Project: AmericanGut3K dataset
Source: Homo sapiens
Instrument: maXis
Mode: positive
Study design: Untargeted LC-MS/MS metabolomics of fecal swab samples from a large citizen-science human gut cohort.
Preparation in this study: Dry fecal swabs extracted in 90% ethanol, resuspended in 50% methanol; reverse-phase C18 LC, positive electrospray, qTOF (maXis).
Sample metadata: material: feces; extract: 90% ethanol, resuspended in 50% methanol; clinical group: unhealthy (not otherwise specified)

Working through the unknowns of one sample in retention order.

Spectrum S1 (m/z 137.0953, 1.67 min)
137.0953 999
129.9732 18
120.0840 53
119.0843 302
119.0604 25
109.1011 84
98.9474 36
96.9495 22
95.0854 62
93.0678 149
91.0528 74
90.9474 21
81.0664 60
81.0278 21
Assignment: Composition C9H13O+; not identified further. This scan alone may not settle the call. Confidence 0.97.
Peak formulas, by exact mass: 137.0953 precursor | 119.0843 C9H11+ (H2O lost) | 109.1011 C8H13+ (CO lost) | 95.0854 C7H11+ (C2H2O lost)
Ranked candidates for C9H12O [M+H]+: 3-phenyl-1-propanol, OCCCc1ccccc1 (0.05) | nona-2,4,7-trienal, CC=CCC=CC=CC=O (0.05) | 2,3,3a,4,7,7a-hexahydroinden-1-one, O=C1CCC2CC=CCC12 (0.03) | CC(CO)c1ccccc1 (0.03) | other (0.84)

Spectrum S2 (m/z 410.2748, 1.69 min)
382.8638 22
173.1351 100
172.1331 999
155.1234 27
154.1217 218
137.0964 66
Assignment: Formula candidates: C19H40NO8+, score 0.57; C23H40NO3S+, score 0.09. Assuming C19H40NO8+: assigned ions: 172.1331 C9H18NO2+, 154.1217 C9H16NO+, 137.0964 C9H13O+.

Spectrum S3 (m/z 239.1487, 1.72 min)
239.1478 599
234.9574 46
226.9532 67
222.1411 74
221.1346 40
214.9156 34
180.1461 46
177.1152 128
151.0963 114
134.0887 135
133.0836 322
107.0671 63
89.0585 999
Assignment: Tentatively pentaethylene glycol, OCCOCCOCCOCCOCCO (C10H22O6, [M+H]+).

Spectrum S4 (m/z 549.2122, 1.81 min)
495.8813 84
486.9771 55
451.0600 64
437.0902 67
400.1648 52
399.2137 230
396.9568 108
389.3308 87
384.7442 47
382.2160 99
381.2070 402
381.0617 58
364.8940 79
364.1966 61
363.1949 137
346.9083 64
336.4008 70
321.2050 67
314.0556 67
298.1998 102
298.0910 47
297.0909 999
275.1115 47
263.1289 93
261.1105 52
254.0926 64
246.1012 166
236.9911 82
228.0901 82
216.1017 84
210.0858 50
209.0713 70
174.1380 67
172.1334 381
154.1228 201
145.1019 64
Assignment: Low-mass fragments fit 172.1334 C9H18NO2+, 154.1228 C9H16NO+.

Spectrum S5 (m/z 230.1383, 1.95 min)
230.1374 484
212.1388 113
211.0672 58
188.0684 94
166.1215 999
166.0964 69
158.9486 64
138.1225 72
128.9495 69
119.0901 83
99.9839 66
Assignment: Tentative composition C11H20NO4+. Confidence 0.59.
Peak formulas, by exact mass: 230.1374 precursor | 166.1215 C10H16NO+ (CH2O2 + H2O lost)
Ranked candidates for C11H19NO4 [M+H]+: 4-(4-hydroxypiperidin-4-yl)oxane-4-carboxylic acid, O=C(O)C1(C2(O)CCNCC2)CCOCC1 (0.07) | CCC(C(=O)O)N1CC(CC(C)O)CC1=O (0.03) | other (0.90)

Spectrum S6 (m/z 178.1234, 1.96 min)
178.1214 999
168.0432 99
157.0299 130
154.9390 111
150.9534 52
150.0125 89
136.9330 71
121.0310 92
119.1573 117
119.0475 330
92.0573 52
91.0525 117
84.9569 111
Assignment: Composition C11H16NO+; not identified further. This scan alone may not settle the call.

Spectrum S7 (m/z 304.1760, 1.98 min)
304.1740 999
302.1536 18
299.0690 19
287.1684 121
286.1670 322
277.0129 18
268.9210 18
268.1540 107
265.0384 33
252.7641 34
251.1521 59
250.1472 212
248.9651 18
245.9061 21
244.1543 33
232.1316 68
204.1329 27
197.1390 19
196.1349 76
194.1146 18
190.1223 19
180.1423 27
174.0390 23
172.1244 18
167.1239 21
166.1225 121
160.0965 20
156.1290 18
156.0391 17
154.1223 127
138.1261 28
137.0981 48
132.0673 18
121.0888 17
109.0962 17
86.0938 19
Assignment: Tentative composition C14H26NO6+. This scan alone may not settle the call.

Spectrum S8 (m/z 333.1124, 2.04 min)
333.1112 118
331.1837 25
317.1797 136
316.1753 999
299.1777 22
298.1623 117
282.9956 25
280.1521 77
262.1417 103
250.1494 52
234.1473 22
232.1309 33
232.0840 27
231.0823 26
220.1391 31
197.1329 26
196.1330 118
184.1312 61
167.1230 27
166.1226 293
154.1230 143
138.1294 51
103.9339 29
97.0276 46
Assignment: Low-mass fragments fit 166.1226 C10H16NO+, 154.1230 C9H16NO+.

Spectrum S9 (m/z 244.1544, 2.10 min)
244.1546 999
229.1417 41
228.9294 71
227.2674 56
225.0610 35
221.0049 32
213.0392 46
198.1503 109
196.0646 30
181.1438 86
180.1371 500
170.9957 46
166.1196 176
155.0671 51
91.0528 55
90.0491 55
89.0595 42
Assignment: Tentative composition C12H22NO4+.

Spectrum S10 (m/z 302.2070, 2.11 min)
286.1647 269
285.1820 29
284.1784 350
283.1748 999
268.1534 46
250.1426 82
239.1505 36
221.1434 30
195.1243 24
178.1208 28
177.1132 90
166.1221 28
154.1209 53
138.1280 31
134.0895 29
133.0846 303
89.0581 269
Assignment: Reads as magnesium adduct ion (MgC16H31O2Na+). Confidence 0.53.

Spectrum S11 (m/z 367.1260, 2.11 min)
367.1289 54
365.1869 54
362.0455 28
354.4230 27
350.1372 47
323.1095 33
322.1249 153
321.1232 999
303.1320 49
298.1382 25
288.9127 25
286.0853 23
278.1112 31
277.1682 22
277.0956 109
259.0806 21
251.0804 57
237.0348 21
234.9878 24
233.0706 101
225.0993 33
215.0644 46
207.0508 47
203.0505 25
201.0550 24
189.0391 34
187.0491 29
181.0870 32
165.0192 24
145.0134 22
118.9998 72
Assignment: Tentative composition C20H19N2O5+. This scan alone may not settle the call. Confidence 0.80.
Peak formulas, by exact mass: 367.1289 precursor | 321.1232 C19H17N2O3+ (CH2O2 lost) | 277.0956 C17H13N2O2+ (C3H6O3 lost) | 251.0804 C15H11N2O2+ | 233.0706 C15H9N2O+

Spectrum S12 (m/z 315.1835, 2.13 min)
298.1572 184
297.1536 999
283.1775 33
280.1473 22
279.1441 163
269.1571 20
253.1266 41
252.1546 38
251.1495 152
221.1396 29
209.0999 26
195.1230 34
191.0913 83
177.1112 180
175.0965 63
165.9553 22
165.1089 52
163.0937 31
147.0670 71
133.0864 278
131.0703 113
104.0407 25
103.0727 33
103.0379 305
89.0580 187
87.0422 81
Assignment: Reads as magnesium adduct ion (MgC15H31O3S+). Confidence 0.50.

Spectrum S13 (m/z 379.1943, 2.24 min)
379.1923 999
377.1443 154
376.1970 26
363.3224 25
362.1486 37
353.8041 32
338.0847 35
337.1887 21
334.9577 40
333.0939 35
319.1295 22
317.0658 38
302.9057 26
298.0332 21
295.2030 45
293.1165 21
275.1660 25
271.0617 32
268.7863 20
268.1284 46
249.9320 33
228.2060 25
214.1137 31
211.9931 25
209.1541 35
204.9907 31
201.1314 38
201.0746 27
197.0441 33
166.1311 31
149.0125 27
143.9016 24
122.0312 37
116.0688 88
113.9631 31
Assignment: Tentative composition C16H28N4NaO5+. This ion alone may not settle the call.

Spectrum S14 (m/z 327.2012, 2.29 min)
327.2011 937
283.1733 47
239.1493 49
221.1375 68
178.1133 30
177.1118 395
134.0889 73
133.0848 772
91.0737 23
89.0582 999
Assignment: Composition C14H31O8+; not identified further. Class: Organooxygen compounds. Confidence 1.00.
Peak formulas, by exact mass: 327.2011 precursor | 283.1733 C12H27O7+ (C2H4O lost) | 239.1493 C10H23O6+ (C4H8O2 lost) | 221.1375 C10H21O5+ | 177.1118 C8H17O4+ | 133.0848 C6H13O3+

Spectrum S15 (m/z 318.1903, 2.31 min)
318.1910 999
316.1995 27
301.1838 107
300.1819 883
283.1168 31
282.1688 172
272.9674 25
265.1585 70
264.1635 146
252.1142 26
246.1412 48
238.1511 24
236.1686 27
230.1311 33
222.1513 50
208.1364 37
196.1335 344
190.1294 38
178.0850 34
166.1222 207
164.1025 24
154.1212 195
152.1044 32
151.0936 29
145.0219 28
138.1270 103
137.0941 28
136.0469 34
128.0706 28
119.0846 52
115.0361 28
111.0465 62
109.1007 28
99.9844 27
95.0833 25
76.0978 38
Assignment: Tentatively the lipid CAR 8:1;O2 (C15H27NO6, [M+H]+). This scan alone may not settle the call. Confidence 0.51.
Peak formulas, by exact mass: 318.1910 precursor | 300.1819 C15H26NO5+ (H2O lost) | 282.1688 C15H24NO4+ (2 H2O lost) | 196.1335 C11H18NO2+ | 166.1222 C10H16NO+ | 138.1270 C9H16N+ | 119.0846 C9H11+

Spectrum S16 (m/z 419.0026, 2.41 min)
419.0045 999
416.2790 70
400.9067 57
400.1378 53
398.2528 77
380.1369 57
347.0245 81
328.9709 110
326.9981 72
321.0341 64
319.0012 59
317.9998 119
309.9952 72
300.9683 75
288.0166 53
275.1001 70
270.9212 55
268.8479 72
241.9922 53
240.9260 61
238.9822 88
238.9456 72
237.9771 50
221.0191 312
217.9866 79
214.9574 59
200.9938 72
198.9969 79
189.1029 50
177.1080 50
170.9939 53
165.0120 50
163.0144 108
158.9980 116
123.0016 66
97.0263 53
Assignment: [M+Na]+ of C12H19Cl3O8; a weak lead is Sucralose, OCC1OC(OC2(CCl)OC(CCl)C(O)C2O)C(O)C(O)C1Cl or something close to it.
